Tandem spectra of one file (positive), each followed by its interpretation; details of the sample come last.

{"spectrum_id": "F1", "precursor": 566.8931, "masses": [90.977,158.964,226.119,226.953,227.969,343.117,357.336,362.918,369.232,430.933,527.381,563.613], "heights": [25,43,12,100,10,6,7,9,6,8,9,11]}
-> Likely inorganic or metal-containing ion. (p = 0.80). Retention 505 s.

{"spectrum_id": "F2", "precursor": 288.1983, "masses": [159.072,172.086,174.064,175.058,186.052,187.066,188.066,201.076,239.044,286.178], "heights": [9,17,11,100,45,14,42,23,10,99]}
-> Ion formula probably C18H26NO2+. This scan alone may not settle the call. Retention 503 s.

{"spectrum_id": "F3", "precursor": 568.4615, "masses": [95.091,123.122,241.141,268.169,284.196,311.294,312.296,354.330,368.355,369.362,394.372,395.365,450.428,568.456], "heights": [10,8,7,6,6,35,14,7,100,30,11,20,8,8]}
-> Likely formula C33H61NO6 ([M+H]+, ion C33H62NO6+). (p = 0.85). Retention 355 s.
Peak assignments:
568.456 C33H62NO6+ (precursor)
450.428 C29H56NO2+ (loss of C4H6O4)
394.372 C25H48NO2+ (loss of C8H14O4)
368.355 C23H46NO2+
311.294 C20H39O2+
268.169 C18H22NO+
241.141 C13H21O4+
Ranked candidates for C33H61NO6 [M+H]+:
CCCCCCCCCCCCCCCCCC(=O)OCCN1C(C)(C)CC(OC(=O)CCC(=O)O)CC1(C)C (in silico) (22%)
other (78%)

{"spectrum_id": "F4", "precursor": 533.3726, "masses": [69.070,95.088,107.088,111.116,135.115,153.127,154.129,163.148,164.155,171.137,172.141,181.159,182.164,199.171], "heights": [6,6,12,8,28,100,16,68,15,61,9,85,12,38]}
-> [M+H]+ of C28H52O9; a weak lead is CCCCCCCCCC(CC(=O)OC(CCCCCCC)CC(=O)O)OC1OC(C)C(O)C(O)C1O or something close to it. Likely class: Fatty Acyls. (p = 0.52). Retention 349 s.
Peak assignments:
199.171 C12H23O2+
181.159 C12H21O+
171.137 C10H19O2+
163.148 C12H19+
153.127 C10H17O+
111.116 C8H15+
69.070 C5H9+
Ranked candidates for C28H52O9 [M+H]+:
CCCCCCCCCC(CC(=O)OC(CCCCCCC)CC(=O)O)OC1OC(C)C(O)C(O)C1O (26%)
CCCCCCCCCC(CC(=O)O)OC(=O)CC(CCCCCCC)OC1OC(C)C(O)C(O)C1O (18%)
other (56%)

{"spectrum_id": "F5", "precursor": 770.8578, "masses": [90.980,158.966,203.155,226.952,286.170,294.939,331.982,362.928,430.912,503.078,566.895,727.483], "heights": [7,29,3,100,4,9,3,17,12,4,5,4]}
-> Likely salt cluster ion: C11H7O18F6Na10+. This scan alone may not settle the call. (p = 0.88). Retention 507 s.

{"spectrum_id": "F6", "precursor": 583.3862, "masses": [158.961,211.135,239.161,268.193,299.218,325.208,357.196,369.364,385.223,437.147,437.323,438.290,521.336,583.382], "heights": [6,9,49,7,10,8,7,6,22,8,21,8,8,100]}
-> Likely formula C30H56O9 ([M+Na]+, ion C30H56NaO9+). Likely class: Fatty Acyls. This scan alone may not settle the call. (p = 0.91). Retention 382 s.
Peak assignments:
583.382 C30H56NaO9+ (precursor)
437.323 C24H46NaO5+ (loss of C6H10O4)
299.218 C15H32NaO4+
239.161 C12H24NaO3+
211.135 C12H19O3+
Ranked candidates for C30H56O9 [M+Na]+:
CCCCCCCCCC(CC(=O)O)OC(=O)CC(CCCCCCCCC)OC1OC(C)C(O)C(O)C1O (45%)
other (55%)

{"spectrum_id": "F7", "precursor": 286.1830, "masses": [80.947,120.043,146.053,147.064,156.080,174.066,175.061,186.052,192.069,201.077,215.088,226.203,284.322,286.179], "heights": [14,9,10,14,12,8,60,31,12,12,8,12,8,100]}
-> Ion formula probably C18H24NO2+. This scan alone may not settle the call. Retention 457 s.

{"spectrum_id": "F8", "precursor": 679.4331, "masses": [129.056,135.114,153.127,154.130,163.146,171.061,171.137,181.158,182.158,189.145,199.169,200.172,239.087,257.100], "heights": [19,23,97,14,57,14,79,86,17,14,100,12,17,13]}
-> [M+H]+ of C34H62O13; a weak lead is CCCCCCCCCC(CC(=O)OC(CCCCCCC)CC(=O)O)OC1OC(C)C(O)C(O)C1OC1OC(C)C(O)C(O)C1O or something close to it. Likely class: Fatty Acyls. (p = 0.52). Retention 324 s.
Peak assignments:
257.100 C12H17O6+
239.087 C19H11+
199.169 C12H23O2+
181.158 C12H21O+
171.137 C10H19O2+
153.127 C10H17O+
129.056 C6H9O3+
Ranked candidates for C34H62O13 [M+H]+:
CCCCCCCCCC(CC(=O)OC(CCCCCCC)CC(=O)O)OC1OC(C)C(O)C(O)C1OC1OC(C)C(O)C(O)C1O (18%)
CCCCCCCCCC(CC(=O)O)OC(=O)CC(CCCCCCC)OC1OC(C)C(O)C(O)C1OC1OC(C)C(O)C(O)C1O (14%)
other (68%)

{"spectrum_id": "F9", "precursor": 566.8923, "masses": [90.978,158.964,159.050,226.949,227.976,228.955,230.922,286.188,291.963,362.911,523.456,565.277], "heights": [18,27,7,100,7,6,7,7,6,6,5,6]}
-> Likely inorganic or metal-containing ion. (p = 0.80). Retention 484 s.

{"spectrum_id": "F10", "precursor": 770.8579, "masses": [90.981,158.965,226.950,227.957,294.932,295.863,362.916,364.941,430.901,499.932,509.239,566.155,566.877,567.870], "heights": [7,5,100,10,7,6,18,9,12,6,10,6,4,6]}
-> Likely salt cluster ion: C11H7O18F6Na10+. This scan alone may not settle the call. (p = 0.88). Retention 472 s.

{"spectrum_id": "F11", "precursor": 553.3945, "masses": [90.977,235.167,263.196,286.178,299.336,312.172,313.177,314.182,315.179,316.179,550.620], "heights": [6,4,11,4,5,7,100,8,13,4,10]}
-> Ion formula probably C30H58NaO5S+. This scan alone may not settle the call. (p = 0.68). Retention 461 s.
Peak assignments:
313.177 C15H30NaO3S+
263.196 C15H28NaO2+
Ranked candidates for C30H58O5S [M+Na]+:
Didodecyl 3,3'-sulphinylbispropionate, CCCCCCCCCCCCOC(=O)CC[S+]([O-])CCC(=O)OCCCCCCCCCCCC (24%)
other (76%)

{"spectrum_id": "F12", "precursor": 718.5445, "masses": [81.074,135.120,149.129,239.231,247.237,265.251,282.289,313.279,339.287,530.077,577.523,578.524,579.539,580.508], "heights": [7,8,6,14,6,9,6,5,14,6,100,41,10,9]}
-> Likely formula C39H76NO8P ([M+H]+, ion C39H77NO8P+). Likely class: Glycerophospholipids. (p = 0.84). Retention 386 s.
Peak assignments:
580.508 C32H71NO5P+ (loss of C7H6O3)
579.539 C37H71O4+ (loss of C2H6NO4P)
577.523 C37H69O4+ (loss of C2H8NO4P)
339.287 C21H39O3+
265.251 C18H33O+

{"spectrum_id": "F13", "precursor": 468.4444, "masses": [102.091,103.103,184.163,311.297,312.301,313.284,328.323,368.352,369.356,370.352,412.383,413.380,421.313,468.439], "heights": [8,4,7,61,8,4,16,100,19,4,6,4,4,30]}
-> [M+H]+ of C29H57NO3; a weak lead is CCCCCCCCCCCCCCCCCC(=O)OCCN1C(C)(C)CC(O)CC1(C)C or something close to it. (p = 0.67). Retention 351 s.
Peak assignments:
468.439 C29H58NO3+ (precursor)
412.383 C25H50NO3+ (loss of C4H8)
368.352 C23H46NO2+ (loss of C6H12O)
328.323 C20H42NO2+ (loss of C9H16O)
311.297 C20H39O2+ (loss of C9H19NO)
102.091 C5H12NO+
Ranked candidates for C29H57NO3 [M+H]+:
CCCCCCCCCCCCCCCCCC(=O)OCCN1C(C)(C)CC(O)CC1(C)C (67%)
other (33%)

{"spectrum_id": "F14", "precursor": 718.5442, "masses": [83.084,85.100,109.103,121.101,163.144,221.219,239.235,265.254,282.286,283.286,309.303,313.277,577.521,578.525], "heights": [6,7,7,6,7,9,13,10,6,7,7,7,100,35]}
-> Likely formula C39H76NO8P ([M+H]+, ion C39H77NO8P+). This scan alone may not settle the call. (p = 0.74). Retention 363 s.
Peak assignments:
577.521 C37H69O4+ (loss of C2H8NO4P)
265.254 C18H33O+
239.235 C16H31O+
121.101 C9H13+
85.100 C6H13+

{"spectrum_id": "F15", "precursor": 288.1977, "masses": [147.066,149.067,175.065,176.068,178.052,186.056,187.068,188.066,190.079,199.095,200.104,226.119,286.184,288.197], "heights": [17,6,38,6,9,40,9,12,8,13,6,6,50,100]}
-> Ion formula probably C18H26NO2+. This scan alone may not settle the call. Much of the strong signal is not assigned to this ion. Retention 361 s.

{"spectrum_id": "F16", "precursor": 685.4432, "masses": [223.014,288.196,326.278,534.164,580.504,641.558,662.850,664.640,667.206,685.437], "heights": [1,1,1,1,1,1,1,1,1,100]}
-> The ion is C42H63NaO4P+. This ion alone may not settle the call. Retention 442 s.

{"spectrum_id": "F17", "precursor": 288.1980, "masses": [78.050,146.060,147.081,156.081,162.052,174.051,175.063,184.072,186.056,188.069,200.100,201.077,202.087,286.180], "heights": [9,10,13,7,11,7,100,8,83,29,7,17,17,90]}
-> Likely calcium adduct ion: CaC17H30N+. (p = 0.56). Retention 415 s.

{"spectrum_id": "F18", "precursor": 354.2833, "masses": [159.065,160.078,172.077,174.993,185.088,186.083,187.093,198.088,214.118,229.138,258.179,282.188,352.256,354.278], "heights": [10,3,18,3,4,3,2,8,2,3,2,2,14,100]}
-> Ion formula probably C24H36NO+. This scan alone may not settle the call. Retention 345 s.

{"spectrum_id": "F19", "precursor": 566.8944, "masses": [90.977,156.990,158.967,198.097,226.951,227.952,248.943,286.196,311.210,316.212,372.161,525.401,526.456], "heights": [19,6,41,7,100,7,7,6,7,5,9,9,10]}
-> Likely inorganic or metal-containing ion. (p = 0.80). Retention 464 s.

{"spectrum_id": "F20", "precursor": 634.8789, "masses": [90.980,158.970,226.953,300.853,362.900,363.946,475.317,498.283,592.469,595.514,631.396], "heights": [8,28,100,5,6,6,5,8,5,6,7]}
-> Likely inorganic or metal-containing ion. This scan alone may not settle the call. (p = 0.73). Retention 482 s.

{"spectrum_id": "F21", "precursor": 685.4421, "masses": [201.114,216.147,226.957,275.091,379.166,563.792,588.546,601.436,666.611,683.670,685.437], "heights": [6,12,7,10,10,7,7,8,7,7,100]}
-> Ion formula probably C42H63NaO4P+. This ion alone may not settle the call. Retention 463 s.

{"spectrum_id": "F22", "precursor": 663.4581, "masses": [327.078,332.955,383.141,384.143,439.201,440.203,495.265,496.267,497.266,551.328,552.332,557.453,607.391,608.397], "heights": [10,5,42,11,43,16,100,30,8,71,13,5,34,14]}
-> Ion formula probably C42H64O4P+. This scan alone may not settle the call. (p = 0.78). Retention 446 s.
Peak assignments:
607.391 C38H56O4P+ (loss of C4H8)
551.328 C34H48O4P+ (loss of C8H16)
495.265 C30H40O4P+ (loss of C12H24)
439.201 C26H32O4P+
383.141 C22H24O4P+
Ranked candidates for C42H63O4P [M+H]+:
Tris(2,4-di-tert-butylphenyl)phosphate, CC(C)(C)c1ccc(OP(=O)(Oc2ccc(C(C)(C)C)cc2C(C)(C)C)Oc2ccc(C(C)(C)C)cc2C(C)(C)C)c(C(C)(C)C)c1 (26%)
tris(2,5-ditert-butylphenyl) phosphate, CC(C)(C)c1ccc(C(C)(C)C)c(OP(=O)(Oc2cc(C(C)(C)C)ccc2C(C)(C)C)Oc2cc(C(C)(C)C)ccc2C(C)(C)C)c1 (4%)
tris(2,3-ditert-butylphenyl) phosphate, CC(C)(C)c1cccc(OP(=O)(Oc2cccc(C(C)(C)C)c2C(C)(C)C)Oc2cccc(C(C)(C)C)c2C(C)(C)C)c1C(C)(C)C (3%)
other (67%)

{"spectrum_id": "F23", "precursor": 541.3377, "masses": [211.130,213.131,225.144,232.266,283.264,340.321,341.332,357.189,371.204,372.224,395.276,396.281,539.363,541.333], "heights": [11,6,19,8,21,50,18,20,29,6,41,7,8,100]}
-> Likely formula C27H50O9 ([M+Na]+, ion C27H50NaO9+). Likely class: Fatty Acyls. This scan alone may not settle the call. (p = 0.90). Retention 330 s.
Peak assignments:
541.333 C27H50NaO9+ (precursor)
395.276 C21H40NaO5+ (loss of C6H10O4)
283.264 C18H35O2+
225.144 C11H22NaO3+
211.130 C10H20NaO3+
Ranked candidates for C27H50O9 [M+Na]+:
CCCCCCCCC(CC(=O)OC(CCCCCCC)CC(=O)O)OC1OC(C)C(O)C(O)C1O (6%)
CCCCCCCCC(CC(=O)O)OC(=O)CC(CCCCCCC)OC1OC(C)C(O)C(O)C1O (in silico) (5%)
other (89%)

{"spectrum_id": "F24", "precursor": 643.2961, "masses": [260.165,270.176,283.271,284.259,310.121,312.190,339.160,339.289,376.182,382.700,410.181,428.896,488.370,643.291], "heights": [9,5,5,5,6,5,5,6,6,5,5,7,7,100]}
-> Ion formula probably C33H50NaO7P2+. This ion alone may not settle the call. Retention 419 s.

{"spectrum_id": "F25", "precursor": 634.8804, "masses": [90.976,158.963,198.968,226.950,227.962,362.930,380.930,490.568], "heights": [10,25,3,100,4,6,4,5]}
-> Likely inorganic or metal-containing ion. (p = 0.80). Retention 509 s.

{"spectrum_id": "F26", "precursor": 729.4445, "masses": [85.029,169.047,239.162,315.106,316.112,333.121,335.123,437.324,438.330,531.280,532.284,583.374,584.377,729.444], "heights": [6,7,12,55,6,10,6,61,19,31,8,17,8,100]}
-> Likely formula C36H66O13 ([M+Na]+, ion C36H66NaO13+). Likely class: Fatty Acyls. (p = 0.85). Retention 355 s.
Peak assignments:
729.444 C36H66NaO13+ (precursor)
583.374 C28H55O12+ (loss of C8H11NaO)
169.047 C6H10NaO4+
85.029 C4H5O2+
Ranked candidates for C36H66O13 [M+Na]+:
CCCCCCCCCC(CC(=O)O)OC(=O)CC(CCCCCCCCC)OC1OC(C)C(O)C(O)C1OC1OC(C)C(O)C(O)C1O (48%)
other (52%)

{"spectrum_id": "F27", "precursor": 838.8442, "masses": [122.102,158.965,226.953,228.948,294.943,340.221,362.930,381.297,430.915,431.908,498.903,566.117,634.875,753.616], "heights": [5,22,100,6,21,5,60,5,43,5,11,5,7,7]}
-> Likely salt cluster ion: C12H8O20F6Na11+. (p = 0.89). Retention 507 s.

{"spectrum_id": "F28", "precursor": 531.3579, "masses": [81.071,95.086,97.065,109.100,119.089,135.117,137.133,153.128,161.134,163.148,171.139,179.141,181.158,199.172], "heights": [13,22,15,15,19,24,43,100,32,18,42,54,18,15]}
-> Likely formula C28H50O9 ([M+H]+, ion C28H51O9+). Likely class: Fatty Acyls. (p = 0.89). Retention 337 s.
Peak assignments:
181.158 C12H21O+
179.141 C12H19O+
171.139 C10H19O2+
163.148 C12H19+
161.134 C12H17+
153.128 C10H17O+
137.133 C10H17+
135.117 C10H15+
109.100 C8H13+
97.065 C6H9O+
95.086 C7H11+
81.071 C6H9+
Ranked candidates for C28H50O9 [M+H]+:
CCCCCCC=CCC(CC(=O)OC(CCCCCCC)CC(=O)O)OC1OC(C)C(O)C(O)C1O (30%)
CCCCCCC=CCC(CC(=O)O)OC(=O)CC(CCCCCCC)OC1OC(C)C(O)C(O)C1O (in silico) (5%)
other (65%)

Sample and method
Source: Pseudomonas aeruginosa
Instrument: microTOF LC
Sample metadata: extract: ethyl acetate/methanol; strain: PA14; genotype: transposon insertion mutant from library
Dataset: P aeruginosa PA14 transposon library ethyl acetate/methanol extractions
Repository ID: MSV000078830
